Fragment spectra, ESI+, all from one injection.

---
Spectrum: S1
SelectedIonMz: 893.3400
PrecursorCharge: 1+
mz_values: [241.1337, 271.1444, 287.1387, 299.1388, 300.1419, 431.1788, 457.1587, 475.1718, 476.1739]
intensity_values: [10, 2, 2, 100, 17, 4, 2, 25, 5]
ion: ["C15H17N2O+", null, null, "C17H19N2O3+", null, null, null, null, null]
-> Likely formula C44H52N4O16 ([M+H]+, ion C44H53N4O16+). RT 182 s.
Candidates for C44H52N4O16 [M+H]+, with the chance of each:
C=CC1=C(C)C(=Cc2c(C)c(CCC(=O)O)c(Cc3[nH]c(C=C4NC(=O)C(C)=C4C=C)c(C)c3CCC(=O)OC3OCC(O)C(O)C3O)n2C2OC(C(=O)O)C(O)C(O)C2O)NC1=O (in silico): 0.04
C=CC1=C(C)C(=Cc2[nH]c(Cc3[nH]c(C=C4NC(=O)C(C)=C4C=C)c(C)c3CCC(=O)OC3OCC(O)C(O)C3O)c(CCC(=O)OC3OC(C(=O)O)C(O)C(O)C3O)c2C)NC1=O (in silico): 0.03
C=CC1=C(C)C(=Cc2c(C)c(CCC(=O)O)c(Cc3[nH]c(C=C4NC(=O)C(C)=C4C=C)c(C)c3CCC(=O)OC3OC(C(=O)O)C(O)C(O)C3O)n2C2OC(CO)C(O)C2O)NC1=O (in silico): 0.03
not listed: 0.90

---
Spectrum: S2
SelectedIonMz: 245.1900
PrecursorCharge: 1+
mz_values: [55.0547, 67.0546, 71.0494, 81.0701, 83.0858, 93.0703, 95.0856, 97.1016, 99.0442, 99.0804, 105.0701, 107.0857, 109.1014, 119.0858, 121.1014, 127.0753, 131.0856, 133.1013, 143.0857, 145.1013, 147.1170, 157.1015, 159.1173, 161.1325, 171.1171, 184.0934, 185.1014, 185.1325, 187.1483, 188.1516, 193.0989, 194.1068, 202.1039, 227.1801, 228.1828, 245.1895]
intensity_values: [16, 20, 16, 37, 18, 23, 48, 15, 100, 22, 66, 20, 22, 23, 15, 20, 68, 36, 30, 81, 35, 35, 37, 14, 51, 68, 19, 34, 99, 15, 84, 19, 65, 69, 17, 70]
ion: ["C4H7+", "C5H7+", "C4H7O+", "C6H9+", "C6H11+", "C7H9+", "C7H11+", "C7H13+", null, "C6H11O+", "C8H9+", "C8H11+", "C8H13+", "C9H11+", "C9H13+", null, "C10H11+", "C10H13+", "C11H11+", "C11H13+", "C11H15+", "C12H13+", "C12H15+", "C12H17+", "C13H15+", null, null, "C14H17+", "C14H19+", null, null, null, null, "C17H23+", null, "C17H25O+ precursor"]
-> Likely formula C17H24O ([M+H]+, ion C17H25O+). RT 192 s.

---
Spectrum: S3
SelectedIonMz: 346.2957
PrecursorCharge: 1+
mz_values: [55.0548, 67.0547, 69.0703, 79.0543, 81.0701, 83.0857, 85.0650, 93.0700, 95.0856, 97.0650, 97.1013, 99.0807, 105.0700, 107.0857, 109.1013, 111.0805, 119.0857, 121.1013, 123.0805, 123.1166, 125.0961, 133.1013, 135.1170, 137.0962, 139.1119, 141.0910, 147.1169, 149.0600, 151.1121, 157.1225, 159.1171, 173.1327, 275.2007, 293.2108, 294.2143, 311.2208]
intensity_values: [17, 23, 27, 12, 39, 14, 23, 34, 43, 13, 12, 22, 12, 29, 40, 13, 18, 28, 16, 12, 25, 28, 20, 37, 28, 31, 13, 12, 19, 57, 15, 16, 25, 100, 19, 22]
ion: ["C4H7+", "C5H7+", "C5H9+", "C6H7+", "C6H9+", "C6H11+", "C5H9O+", "C7H9+", "C7H11+", "C6H9O+", "C7H13+", "C6H11O+", "C8H9+", "C8H11+", "C8H13+", "C7H11O+", "C9H11+", "C9H13+", "C8H11O+", "C9H15+", "C8H13O+", "C10H13+", "C10H15+", "C9H13O+", "C9H15O+", "C8H13O2+", "C11H15+", null, "C10H15O+", "C9H17O2+", "C12H15+", "C13H17+", null, null, null, null]
-> Ion formula C19H40NO4+; adduct and structure open. This ion alone may not settle the call. RT 196 s.

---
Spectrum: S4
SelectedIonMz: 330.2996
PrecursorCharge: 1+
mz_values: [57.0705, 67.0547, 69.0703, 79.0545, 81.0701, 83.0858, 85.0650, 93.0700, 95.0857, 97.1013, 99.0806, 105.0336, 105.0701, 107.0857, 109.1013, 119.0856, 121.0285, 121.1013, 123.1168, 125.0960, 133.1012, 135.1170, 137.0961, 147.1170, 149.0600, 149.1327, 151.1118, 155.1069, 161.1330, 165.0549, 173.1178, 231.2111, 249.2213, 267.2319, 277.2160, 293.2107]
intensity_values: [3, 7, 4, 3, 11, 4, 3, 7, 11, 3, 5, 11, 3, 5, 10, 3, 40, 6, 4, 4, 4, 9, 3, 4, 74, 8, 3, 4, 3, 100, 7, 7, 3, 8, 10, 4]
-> Best ion formula, uncertain: C19H40NO3+. RT 198 s.

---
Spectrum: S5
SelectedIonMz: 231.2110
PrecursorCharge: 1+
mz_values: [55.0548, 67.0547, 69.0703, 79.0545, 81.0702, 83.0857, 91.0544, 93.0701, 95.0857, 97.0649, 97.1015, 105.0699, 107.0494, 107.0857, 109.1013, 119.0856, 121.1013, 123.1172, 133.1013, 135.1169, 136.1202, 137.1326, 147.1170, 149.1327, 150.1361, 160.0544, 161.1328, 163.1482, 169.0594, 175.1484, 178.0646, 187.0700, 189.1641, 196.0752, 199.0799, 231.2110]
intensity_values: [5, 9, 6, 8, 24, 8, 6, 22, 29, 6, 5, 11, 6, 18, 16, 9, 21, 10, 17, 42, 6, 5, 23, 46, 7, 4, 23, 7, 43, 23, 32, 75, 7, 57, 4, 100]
ion: ["C4H7+", "C5H7+", "C5H9+", "C6H7+", "C6H9+", "C6H11+", "C7H7+", "C7H9+", "C7H11+", null, "C7H13+", "C8H9+", null, "C8H11+", "C8H13+", "C9H11+", "C9H13+", "C9H15+", "C10H13+", "C10H15+", null, "C10H17+", "C11H15+", "C11H17+", null, null, "C12H17+", "C12H19+", null, "C13H19+", null, null, "C14H21+", null, null, "C17H27+ precursor"]
-> Best ion formula, uncertain: C17H27+. RT 198 s.

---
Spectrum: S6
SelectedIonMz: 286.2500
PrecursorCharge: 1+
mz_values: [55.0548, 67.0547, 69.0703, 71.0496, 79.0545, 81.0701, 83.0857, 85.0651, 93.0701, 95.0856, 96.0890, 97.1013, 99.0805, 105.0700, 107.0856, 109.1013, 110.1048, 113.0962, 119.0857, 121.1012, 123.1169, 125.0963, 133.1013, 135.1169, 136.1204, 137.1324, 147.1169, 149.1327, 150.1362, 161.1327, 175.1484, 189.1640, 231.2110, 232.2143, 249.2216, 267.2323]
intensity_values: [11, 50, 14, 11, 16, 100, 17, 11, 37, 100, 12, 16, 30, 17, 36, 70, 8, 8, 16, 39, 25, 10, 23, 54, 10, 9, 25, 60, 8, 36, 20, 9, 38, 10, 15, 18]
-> By mass alone: 149.1327 C11H17+, 137.1324 C10H17+, 135.1169 C10H15+, 123.1169 C9H15+, 121.1012 C9H13+, 109.1013 C8H13+, 107.0856 C8H11+, 97.1013 C7H13+, 95.0856 C7H11+, 93.0701 C7H9+, 83.0857 C6H11+, 81.0701 C6H9+, 79.0545 C6H7+, 69.0703 C5H9+, 67.0547 C5H7+, 55.0548 C4H7+. No confident formula. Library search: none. RT 199 s.

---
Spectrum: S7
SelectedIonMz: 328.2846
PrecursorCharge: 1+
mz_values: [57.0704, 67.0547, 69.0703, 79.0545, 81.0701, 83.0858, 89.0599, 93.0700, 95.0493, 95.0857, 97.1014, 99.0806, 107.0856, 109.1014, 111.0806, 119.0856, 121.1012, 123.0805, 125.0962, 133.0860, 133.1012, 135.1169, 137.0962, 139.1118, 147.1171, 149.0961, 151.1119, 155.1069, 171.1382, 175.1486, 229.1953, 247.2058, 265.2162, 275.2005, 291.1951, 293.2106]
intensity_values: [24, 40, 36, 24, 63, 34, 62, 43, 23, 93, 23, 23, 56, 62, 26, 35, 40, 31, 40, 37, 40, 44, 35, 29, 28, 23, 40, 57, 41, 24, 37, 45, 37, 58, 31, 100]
ion: ["C4H9+", "C5H7+", "C5H9+", "C6H7+", "C6H9+", "C6H11+", null, "C7H9+", "C6H7O+", "C7H11+", "C7H13+", "C6H11O+", "C8H11+", "C8H13+", "C7H11O+", "C9H11+", "C9H13+", "C8H11O+", "C8H13O+", null, "C10H13+", "C10H15+", "C9H13O+", "C9H15O+", "C11H15+", "C10H13O+", "C10H15O+", "C9H15O2+", "C10H19O2+", "C13H19+", "C17H25+", "C17H27O+", "C17H29O2+", null, null, null]
-> Likely formula C19H34O3 ([M+NH4]+, ion C19H38NO3+). RT 199 s.

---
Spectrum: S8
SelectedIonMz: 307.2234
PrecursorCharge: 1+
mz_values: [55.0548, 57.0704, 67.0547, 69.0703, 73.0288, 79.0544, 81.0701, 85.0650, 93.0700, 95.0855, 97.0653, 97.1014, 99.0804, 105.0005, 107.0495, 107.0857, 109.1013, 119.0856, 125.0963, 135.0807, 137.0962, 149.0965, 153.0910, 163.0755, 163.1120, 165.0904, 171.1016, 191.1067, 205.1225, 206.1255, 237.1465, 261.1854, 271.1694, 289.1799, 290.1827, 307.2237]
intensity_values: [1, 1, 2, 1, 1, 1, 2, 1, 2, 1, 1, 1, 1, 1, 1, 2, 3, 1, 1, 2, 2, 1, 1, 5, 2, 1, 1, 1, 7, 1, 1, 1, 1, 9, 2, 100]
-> By mass alone: 109.1013 C8H13+, 107.0857 C8H11+, 97.1014 C7H13+, 95.0855 C7H11+, 93.0700 C7H9+, 81.0701 C6H9+, 79.0544 C6H7+, 73.0288 C3H5O2+, 69.0703 C5H9+, 67.0547 C5H7+, 57.0704 C4H9+, 55.0548 C4H7+. No confident formula. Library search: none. RT 203 s.

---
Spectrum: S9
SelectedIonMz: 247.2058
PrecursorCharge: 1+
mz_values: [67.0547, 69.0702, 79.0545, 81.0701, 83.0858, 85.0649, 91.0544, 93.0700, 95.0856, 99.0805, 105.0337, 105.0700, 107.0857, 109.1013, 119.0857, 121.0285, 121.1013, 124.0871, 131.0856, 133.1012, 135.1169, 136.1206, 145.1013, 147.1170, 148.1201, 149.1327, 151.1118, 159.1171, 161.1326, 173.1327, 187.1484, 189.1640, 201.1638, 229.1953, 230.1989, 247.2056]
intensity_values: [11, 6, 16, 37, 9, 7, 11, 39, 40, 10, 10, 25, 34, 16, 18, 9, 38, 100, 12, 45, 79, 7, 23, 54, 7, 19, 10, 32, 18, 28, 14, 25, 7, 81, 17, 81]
ion: ["C5H7+", "C5H9+", "C6H7+", "C6H9+", "C6H11+", "C5H9O+", "C7H7+", "C7H9+", "C7H11+", "C6H11O+", "C7H5O+", "C8H9+", "C8H11+", "C8H13+", "C9H11+", null, "C9H13+", null, "C10H11+", "C10H13+", "C10H15+", null, "C11H13+", "C11H15+", null, "C11H17+", "C10H15O+", "C12H15+", "C12H17+", "C13H17+", "C14H19+", "C14H21+", "C15H21+", "C17H25+", null, "C17H27O+ precursor"]
-> Ion formula C17H27O+; adduct and structure open. RT 203 s.

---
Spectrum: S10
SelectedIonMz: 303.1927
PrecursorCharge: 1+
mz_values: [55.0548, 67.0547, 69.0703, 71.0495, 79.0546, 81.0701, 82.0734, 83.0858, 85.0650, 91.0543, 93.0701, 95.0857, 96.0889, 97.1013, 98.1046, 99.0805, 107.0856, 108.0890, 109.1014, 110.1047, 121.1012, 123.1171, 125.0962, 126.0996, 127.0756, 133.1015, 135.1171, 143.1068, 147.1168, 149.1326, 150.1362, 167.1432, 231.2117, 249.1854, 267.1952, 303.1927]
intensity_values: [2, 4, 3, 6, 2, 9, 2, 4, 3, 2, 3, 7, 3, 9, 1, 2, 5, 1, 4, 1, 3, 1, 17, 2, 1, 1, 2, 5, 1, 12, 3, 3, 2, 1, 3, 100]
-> By mass alone: 149.1326 C11H17+, 147.1168 C11H15+, 135.1171 C10H15+, 133.1015 C10H13+, 123.1171 C9H15+, 121.1012 C9H13+, 109.1014 C8H13+, 107.0856 C8H11+, 97.1013 C7H13+, 95.0857 C7H11+, 93.0701 C7H9+, 91.0543 C7H7+, 83.0858 C6H11+, 81.0701 C6H9+, 79.0546 C6H7+, 69.0703 C5H9+, 67.0547 C5H7+, 55.0548 C4H7+. No confident formula. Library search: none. RT 205 s.

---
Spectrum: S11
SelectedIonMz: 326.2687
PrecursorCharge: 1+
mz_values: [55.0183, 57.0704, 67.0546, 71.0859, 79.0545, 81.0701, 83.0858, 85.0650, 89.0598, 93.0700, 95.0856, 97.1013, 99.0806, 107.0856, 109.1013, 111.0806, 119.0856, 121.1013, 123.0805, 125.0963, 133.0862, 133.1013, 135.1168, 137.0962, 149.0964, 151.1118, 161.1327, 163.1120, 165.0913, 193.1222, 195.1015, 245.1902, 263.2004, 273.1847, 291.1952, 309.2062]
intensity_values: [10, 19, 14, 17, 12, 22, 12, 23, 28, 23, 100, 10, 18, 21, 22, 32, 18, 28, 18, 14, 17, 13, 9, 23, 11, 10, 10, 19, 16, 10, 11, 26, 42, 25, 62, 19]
ion: ["C3H3O+", "C4H9+", "C5H7+", "C5H11+", "C6H7+", "C6H9+", "C6H11+", "C5H9O+", null, "C7H9+", "C7H11+", "C7H13+", "C6H11O+", "C8H11+", "C8H13+", "C7H11O+", "C9H11+", "C9H13+", "C8H11O+", "C8H13O+", null, "C10H13+", "C10H15+", "C9H13O+", "C10H13O+", "C10H15O+", "C12H17+", "C11H15O+", "C10H13O2+", null, null, "C17H25O+", "C17H27O2+", null, null, null]
-> Best ion formula, uncertain: C19H36NO3+. RT 206 s.

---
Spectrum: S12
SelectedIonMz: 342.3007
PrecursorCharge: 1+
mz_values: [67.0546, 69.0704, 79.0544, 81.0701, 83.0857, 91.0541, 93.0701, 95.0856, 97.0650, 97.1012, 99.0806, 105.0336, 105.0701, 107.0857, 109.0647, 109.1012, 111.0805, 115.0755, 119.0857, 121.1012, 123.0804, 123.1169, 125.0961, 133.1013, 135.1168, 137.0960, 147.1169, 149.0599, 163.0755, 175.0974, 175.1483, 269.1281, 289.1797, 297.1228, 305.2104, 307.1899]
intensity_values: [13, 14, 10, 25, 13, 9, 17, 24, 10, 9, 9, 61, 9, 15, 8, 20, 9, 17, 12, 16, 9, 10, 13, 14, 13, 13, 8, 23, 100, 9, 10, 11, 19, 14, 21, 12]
ion: ["C5H7+", "C5H9+", "C6H7+", "C6H9+", "C6H11+", "C7H7+", "C7H9+", "C7H11+", "C6H9O+", "C7H13+", "C6H11O+", "C7H5O+", "C8H9+", "C8H11+", "C7H9O+", "C8H13+", "C7H11O+", "C6H11O2+", "C9H11+", "C9H13+", "C8H11O+", "C9H15+", "C8H13O+", "C10H13+", "C10H15+", "C9H13O+", "C11H15+", null, null, null, "C13H19+", null, null, null, null, null]
-> Ion formula C20H40NO3+; adduct and structure open. This ion alone may not settle the call. RT 209 s.

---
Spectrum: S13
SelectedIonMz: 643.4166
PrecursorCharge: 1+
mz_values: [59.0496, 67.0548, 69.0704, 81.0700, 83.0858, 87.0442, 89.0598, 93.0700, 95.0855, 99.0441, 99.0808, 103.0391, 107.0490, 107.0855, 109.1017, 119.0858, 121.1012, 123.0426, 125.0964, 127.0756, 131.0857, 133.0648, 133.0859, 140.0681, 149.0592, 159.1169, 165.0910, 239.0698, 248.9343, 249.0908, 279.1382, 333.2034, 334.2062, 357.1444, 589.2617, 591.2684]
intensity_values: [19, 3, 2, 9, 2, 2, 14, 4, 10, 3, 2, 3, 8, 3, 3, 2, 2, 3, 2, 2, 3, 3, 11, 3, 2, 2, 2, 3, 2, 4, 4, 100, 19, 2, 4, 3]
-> By mass alone: 95.0855 C7H11+, 89.0598 C4H9O2+, 81.0700 C6H9+, 59.0496 C3H7O+. No confident formula. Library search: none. RT 209 s.

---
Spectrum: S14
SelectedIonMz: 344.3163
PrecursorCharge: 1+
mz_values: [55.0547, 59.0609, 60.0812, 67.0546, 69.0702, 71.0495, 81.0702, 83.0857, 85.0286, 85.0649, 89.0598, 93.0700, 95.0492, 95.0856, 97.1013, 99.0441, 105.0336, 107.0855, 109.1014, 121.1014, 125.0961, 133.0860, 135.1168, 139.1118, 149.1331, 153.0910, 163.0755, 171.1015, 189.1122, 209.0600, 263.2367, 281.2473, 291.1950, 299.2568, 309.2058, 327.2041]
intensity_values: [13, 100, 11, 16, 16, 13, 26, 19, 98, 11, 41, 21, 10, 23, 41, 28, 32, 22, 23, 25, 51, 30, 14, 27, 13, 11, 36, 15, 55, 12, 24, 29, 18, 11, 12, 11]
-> By mass alone: 135.1168 C10H15+, 121.1014 C9H13+, 109.1014 C8H13+, 107.0855 C8H11+, 97.1013 C7H13+, 95.0856 C7H11+, 93.0700 C7H9+, 89.0598 C4H9O2+, 85.0286 C4H5O2+, 83.0857 C6H11+, 81.0702 C6H9+, 69.0702 C5H9+, 67.0546 C5H7+, 60.0812 C3H10N+, 59.0609 C2H7N2+, 55.0547 C4H7+. Possible markers: 89.0598 (polyethylene glycol unit), 85.0286 (the acylcarnitine marker). No confident formula. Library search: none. RT 212 s.

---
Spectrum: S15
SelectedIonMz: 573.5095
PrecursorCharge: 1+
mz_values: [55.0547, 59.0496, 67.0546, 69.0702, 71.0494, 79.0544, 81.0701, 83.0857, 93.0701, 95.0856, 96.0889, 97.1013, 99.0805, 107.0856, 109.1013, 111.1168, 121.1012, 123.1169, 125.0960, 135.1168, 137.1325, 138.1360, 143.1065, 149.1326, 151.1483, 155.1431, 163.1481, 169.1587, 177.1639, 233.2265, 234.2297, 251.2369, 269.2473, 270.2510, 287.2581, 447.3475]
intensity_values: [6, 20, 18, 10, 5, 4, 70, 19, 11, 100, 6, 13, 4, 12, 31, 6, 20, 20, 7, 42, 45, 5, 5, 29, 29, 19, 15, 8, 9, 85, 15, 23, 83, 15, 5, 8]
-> Ranked ion formulas (unconfirmed): C34H69O6+, score 0.65. The first would be C34H68O6 as [M+H]+. Under C34H69O6+: fragments: 287.2581 C17H35O3+, 269.2473 C17H33O2+, 251.2369 C17H31O+, 233.2265 C17H29+, 177.1639 C13H21+, 169.1587 C11H21O+, 163.1481 C12H19+, 155.1431 C10H19O+, 151.1483 C11H19+, 149.1326 C11H17+, 143.1065 C8H15O2+, 137.1325 C10H17+, 135.1168 C10H15+, 125.0960 C8H13O+, 123.1169 C9H15+, 121.1012 C9H13+, 111.1168 C8H15+, 109.1013 C8H13+, 107.0856 C8H11+, 99.0805 C6H11O+, 97.1013 C7H13+, 95.0856 C7H11+, 93.0701 C7H9+, 83.0857 C6H11+, 81.0701 C6H9+, 79.0544 C6H7+, 71.0494 C4H7O+, 69.0702 C5H9+, 67.0546 C5H7+, 59.0496 C3H7O+, 55.0547 C4H7+. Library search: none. RT 214 s.

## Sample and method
Source: Homo sapiens
Mass spectrometer: Q Exactive
Material: feces
Time: day 6
Method: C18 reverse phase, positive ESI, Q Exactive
Extract: ethanol-water (9:1)
Repository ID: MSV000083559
